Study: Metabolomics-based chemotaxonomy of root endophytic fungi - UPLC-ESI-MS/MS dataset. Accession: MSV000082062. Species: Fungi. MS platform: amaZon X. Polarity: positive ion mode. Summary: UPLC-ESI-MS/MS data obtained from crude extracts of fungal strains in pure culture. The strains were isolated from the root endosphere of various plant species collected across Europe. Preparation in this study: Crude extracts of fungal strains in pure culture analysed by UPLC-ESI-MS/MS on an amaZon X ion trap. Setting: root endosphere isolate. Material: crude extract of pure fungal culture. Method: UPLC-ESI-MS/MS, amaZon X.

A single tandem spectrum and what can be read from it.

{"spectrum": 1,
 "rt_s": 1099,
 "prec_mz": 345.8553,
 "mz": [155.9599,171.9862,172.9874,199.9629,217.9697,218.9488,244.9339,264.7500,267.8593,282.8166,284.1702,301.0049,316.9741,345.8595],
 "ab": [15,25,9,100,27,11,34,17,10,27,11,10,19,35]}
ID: Likely inorganic or metal-containing ion. Estimated probability 0.65.
